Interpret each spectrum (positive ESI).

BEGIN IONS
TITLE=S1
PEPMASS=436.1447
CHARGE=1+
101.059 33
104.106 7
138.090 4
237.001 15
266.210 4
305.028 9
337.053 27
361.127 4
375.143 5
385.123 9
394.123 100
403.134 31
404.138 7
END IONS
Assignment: By mass alone: 104.106 C5H14NO+, 101.059 C5H9O2+. Observed at 8.0 min.

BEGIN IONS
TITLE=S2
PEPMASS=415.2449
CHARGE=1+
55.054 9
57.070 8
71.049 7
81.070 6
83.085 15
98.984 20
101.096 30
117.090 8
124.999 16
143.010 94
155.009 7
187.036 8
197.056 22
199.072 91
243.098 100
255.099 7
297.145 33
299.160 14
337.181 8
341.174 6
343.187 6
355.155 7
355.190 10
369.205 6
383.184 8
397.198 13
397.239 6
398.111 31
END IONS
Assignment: C18H40O8P+; most likely C18H39O8P as [M+H]+. No structure assigned. Likely class: Organic phosphoric acids and derivatives. Observed at 8.1 min.
Assigned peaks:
  55.054 C4H7+
  57.070 C4H9+
  71.049 C4H7O+
  81.070 C6H9+
  83.085 C6H11+
  98.984 H4O4P+
  101.096 C6H13O+
  117.090 C6H13O2+
  124.999 C2H6O4P+
  143.010 C2H8O5P+
  155.009 C3H8O5P+
  187.036 C4H12O6P+
  197.056 C6H14O5P+
  199.072 C6H16O5P+
  243.098 C8H20O6P+ loss of C10H20O2
  255.099 C9H20O6P+ loss of C9H20O2
  297.145 C12H26O6P+ loss of C6H14O2
  343.187 C14H32O7P+ loss of C4H8O
Candidates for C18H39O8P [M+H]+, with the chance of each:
  bis(2-butoxyethyl) 2-(3-hydroxybutoxy)ethyl phosphate, CCCCOCCOP(=O)(OCCOCCCC)OCCOCCC(C)O, p=0.24
  bis(2-butoxyethyl) 2-(4-hydroxybutoxy)ethyl phosphate, CCCCOCCOP(=O)(OCCOCCCC)OCCOCCCCO, p=0.10
  bis(2-butoxyethyl) 2-(2-hydroxybutoxy)ethyl phosphate, CCCCOCCOP(=O)(OCCOCCCC)OCCOCC(O)CC (in silico), p=0.05
  something else, p=0.61

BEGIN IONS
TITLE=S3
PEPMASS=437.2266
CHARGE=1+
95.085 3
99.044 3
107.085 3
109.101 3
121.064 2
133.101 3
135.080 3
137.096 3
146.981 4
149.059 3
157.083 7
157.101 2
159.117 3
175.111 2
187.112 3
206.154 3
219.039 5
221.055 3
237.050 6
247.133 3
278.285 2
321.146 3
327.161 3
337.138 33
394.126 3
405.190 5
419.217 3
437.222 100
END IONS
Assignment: By mass alone: 137.096 C9H13O+, 135.080 C9H11O+, 133.101 C10H13+, 121.064 C8H9O+, 109.101 C8H13+, 107.085 C8H11+, 99.044 C5H7O2+, 95.085 C7H11+. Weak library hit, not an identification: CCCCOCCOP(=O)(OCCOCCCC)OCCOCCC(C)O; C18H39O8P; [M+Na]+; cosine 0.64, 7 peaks. Observed at 8.1 min.

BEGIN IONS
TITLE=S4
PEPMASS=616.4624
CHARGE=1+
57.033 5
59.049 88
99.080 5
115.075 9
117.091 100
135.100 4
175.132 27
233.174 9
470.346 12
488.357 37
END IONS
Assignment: Likely PPG (10), CC(O)COC(C)COC(C)COC(C)COC(C)COC(C)COC(C)COC(C)COC(C)COC(C)CO (C30H62O11, [M+NH4]+). Likely class: Organooxygen compounds. Observed at 8.1 min.
Assigned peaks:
  57.033 C3H5O+
  59.049 C3H7O+
  99.080 C6H11O+
  115.075 C6H11O2+
  117.091 C6H13O2+
  175.132 C9H19O3+
  233.174 C12H25O4+
Candidates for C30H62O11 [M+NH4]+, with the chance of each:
  PPG (10), CC(O)COC(C)COC(C)COC(C)COC(C)COC(C)COC(C)COC(C)COC(C)COC(C)CO, p=0.86
  CC(O)COC(C)COC(C)COC(C)COC(C)COCC(C)OCC(C)OCC(C)OCC(C)OCC(C)O, p=0.04
  something else, p=0.10

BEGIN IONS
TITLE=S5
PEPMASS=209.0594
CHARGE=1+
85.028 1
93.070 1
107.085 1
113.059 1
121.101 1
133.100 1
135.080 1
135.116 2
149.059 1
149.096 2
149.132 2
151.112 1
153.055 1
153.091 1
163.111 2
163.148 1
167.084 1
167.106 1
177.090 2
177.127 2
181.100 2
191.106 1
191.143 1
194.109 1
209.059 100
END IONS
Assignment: By mass alone: 135.080 C9H11O+, 113.059 C6H9O2+, 85.028 C4H5O2+. Observed at 8.2 min.

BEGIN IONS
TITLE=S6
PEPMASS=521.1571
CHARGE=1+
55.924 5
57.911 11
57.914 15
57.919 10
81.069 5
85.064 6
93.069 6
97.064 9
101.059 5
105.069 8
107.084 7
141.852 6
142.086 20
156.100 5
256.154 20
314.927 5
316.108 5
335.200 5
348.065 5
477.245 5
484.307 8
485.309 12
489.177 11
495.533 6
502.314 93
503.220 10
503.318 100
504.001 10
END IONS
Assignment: By mass alone: 142.086 C7H12NO2+, 105.069 C8H9+, 93.069 C7H9+, 85.064 C5H9O+, 81.069 C6H9+. Observed at 8.3 min.

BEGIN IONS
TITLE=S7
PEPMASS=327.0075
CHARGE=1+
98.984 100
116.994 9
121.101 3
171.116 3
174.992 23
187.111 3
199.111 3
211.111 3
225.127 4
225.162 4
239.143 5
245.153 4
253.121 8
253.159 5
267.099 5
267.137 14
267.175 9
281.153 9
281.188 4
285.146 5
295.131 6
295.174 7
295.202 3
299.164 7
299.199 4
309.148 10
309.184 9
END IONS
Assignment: C9H19Cl3O4P+; most likely C9H18Cl3O4P as [M+H]+. No structure assigned. Likely class: Organic phosphoric acids and derivatives. Observed at 8.3 min.
Candidates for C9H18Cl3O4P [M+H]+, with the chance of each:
  Tris(1-chloro-2-propyl)phosphate, CC(CCl)OP(=O)(OC(C)CCl)OC(C)CCl, p=0.18
  Tris(2-chloropropyl) phosphate, CC(Cl)COP(=O)(OCC(C)Cl)OCC(C)Cl, p=0.07
  something else, p=0.75

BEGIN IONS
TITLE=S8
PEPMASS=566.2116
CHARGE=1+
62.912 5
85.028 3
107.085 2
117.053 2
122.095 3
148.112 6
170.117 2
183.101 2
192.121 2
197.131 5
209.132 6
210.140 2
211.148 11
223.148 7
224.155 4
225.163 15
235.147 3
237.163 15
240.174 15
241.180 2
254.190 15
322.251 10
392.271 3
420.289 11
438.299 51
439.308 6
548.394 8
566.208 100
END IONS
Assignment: By mass alone: 148.112 C10H14N+, 122.095 C8H12N+, 85.028 C4H5O2+. Observed at 8.3 min.

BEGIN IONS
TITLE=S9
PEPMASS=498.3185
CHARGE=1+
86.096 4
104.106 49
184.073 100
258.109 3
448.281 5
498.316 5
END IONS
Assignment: Tentatively the lipid LPC 15:0;O (C23H48NO8P, [M+H]+). Observed at 8.4 min.
Assigned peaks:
  104.106 C5H14NO+
  184.073 C5H15NO4P+
  448.281 C22H43NO6P+ loss of CH6O2
  498.316 precursor

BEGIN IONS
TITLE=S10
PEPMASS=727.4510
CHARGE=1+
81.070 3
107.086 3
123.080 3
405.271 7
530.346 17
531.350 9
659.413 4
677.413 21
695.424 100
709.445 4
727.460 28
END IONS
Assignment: Losses from the precursor: CH4O to 695.424. Candidate ion formulas, none certain: C41H63N2O9+, score 0.10. Observed at 8.6 min.

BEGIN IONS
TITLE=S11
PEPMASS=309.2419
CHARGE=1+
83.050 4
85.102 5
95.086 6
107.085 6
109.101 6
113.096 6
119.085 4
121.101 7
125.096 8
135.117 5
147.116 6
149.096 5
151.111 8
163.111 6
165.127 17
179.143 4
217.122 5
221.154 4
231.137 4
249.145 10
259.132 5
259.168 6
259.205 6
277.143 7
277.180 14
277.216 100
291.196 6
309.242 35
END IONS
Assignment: C19H33O3+; most likely C19H32O3 as [M+H]+. No structure assigned. Likely class: Fatty Acyls. Observed at 8.6 min.
Assigned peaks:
  83.050 C5H7O+
  85.102 C6H13+
  95.086 C7H11+
  107.085 C8H11+
  109.101 C8H13+
  113.096 C7H13O+ loss of C12H20O2
  119.085 C9H11+ loss of C10H22O3
  121.101 C9H13+ loss of C10H20O3
  125.096 C8H13O+ loss of C11H20O2
  135.117 C10H15+ loss of C9H18O3
  147.116 C11H15+ loss of C8H18O3
  149.096 C10H13O+ loss of C9H20O2
  151.111 C10H15O+ loss of C9H18O2
  163.111 C11H15O+ loss of C8H18O2
  165.127 C11H17O+ loss of C8H16O2
  179.143 C12H19O+ loss of C7H14O2
  221.154 C14H21O2+ loss of C5H12O
  259.205 C18H27O+ loss of CH6O2
  277.216 C18H29O2+ loss of CH4O
  309.242 precursor

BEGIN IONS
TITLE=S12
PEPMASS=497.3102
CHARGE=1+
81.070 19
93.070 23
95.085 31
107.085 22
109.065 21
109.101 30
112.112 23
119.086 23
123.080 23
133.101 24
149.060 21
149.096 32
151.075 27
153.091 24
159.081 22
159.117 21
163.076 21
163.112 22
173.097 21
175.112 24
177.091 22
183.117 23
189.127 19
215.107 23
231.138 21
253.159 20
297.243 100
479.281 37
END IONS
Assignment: Tentative composition C27H45O8+. Observed at 8.6 min.
Assigned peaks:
  81.070 C6H9+
  93.070 C7H9+
  95.085 C7H11+
  107.085 C8H11+
  109.065 C7H9O+
  109.101 C8H13+
  119.086 C9H11+
  123.080 C8H11O+
  133.101 C10H13+
  149.096 C10H13O+
  151.075 C9H11O2+
  153.091 C9H13O2+
  159.117 C12H15+
  163.112 C11H15O+
  175.112 C12H15O+
  177.091 C11H13O2+
  183.117 C14H15+
  189.127 C13H17O+
  231.138 C15H19O2+
  297.243 C18H33O3+

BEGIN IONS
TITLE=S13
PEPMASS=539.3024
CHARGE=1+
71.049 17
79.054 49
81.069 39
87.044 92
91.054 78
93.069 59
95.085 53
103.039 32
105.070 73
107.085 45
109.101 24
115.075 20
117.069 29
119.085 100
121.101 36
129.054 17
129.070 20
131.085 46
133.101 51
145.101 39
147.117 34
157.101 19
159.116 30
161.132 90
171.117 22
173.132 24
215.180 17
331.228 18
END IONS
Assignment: Candidate ion formulas, none certain: C29H47O7S+, score 0.75. If C29H47O7S+: assigned ions: 331.228 C18H35O3S+, 173.132 C13H17+, 171.117 C13H15+, 161.132 C12H17+, 159.116 C12H15+, 157.101 C12H13+, 147.117 C11H15+, 145.101 C11H13+, 133.101 C10H13+, 131.085 C10H11+, 129.070 C10H9+, 129.054 C6H9O3+, 121.101 C9H13+, 119.085 C9H11+, 117.069 C9H9+, 115.075 C6H11O2+, 109.101 C8H13+, 107.085 C8H11+, 105.070 C8H9+, 103.039 C4H7O3+, 95.085 C7H11+, 93.069 C7H9+, 91.054 C7H7+, 87.044 C4H7O2+, 81.069 C6H9+, 79.054 C6H7+, 71.049 C4H7O+. Observed at 8.7 min.

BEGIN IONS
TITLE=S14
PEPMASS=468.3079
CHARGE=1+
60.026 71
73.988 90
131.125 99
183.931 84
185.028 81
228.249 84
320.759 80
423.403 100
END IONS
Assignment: Tentative composition C22H47NO7P+. Observed at 8.7 min.

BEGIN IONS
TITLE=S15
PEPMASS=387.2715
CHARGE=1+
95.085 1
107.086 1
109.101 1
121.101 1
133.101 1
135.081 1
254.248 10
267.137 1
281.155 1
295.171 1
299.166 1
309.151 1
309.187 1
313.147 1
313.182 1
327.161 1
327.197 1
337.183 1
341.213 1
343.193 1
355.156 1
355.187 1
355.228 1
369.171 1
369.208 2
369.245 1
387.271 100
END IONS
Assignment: Ion formula C19H40NaO6+; adduct and structure open. This ion alone may not settle the call. Observed at 8.7 min.

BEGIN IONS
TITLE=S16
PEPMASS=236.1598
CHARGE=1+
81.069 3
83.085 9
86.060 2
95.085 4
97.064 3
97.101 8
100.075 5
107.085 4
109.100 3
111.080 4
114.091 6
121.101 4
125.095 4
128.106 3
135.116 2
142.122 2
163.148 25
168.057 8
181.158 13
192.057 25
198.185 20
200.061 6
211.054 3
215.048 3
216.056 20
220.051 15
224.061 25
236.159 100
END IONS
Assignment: By mass alone: 163.148 C12H19+, 128.106 C7H14NO+, 125.095 C8H13O+, 114.091 C6H12NO+, 111.080 C7H11O+, 109.100 C8H13+, 100.075 C5H10NO+, 97.101 C7H13+, 95.085 C7H11+, 86.060 C4H8NO+, 83.085 C6H11+, 81.069 C6H9+. Observed at 8.8 min.

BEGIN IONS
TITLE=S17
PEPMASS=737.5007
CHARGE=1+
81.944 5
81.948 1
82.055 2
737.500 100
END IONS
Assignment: Ion formula C36H74NaO13+; adduct and structure open. This ion alone may not settle the call. Observed at 8.9 min.

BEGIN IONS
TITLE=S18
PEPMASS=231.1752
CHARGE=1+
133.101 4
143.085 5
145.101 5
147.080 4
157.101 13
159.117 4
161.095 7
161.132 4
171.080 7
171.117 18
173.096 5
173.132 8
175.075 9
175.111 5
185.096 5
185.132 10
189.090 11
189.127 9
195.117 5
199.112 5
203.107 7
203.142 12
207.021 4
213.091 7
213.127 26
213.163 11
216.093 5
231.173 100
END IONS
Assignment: Ion formula C16H23O+; adduct and structure open. Observed at 8.9 min.
Assigned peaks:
  133.101 C10H13+ loss of C6H10O
  143.085 C11H11+ loss of C5H12O
  145.101 C11H13+ loss of C5H10O
  147.080 C10H11O+ loss of C6H12
  157.101 C12H13+ loss of C4H10O
  159.117 C12H15+ loss of C4H8O
  161.095 C11H13O+ loss of C5H10
  161.132 C12H17+ loss of C4H6O
  171.117 C13H15+ loss of C3H8O
  173.096 C12H13O+ loss of C4H10
  173.132 C13H17+ loss of C3H6O
  175.111 C12H15O+ loss of C4H8
  185.132 C14H17+ loss of C2H6O
  189.127 C13H17O+ loss of C3H6
  203.142 C14H19O+ loss of C2H4
  213.163 C16H21+ loss of H2O
  231.173 precursor

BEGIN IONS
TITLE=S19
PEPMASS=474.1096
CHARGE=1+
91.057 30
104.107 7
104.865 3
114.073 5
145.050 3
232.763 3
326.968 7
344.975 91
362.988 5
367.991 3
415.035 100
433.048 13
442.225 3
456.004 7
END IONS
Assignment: Losses from the precursor: C3H9N to 415.035. By mass alone: 104.107 C5H14NO+. Observed at 9.0 min.

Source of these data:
Mass spectrometer: Q Exactive
Sample metadata: run type: standard
Data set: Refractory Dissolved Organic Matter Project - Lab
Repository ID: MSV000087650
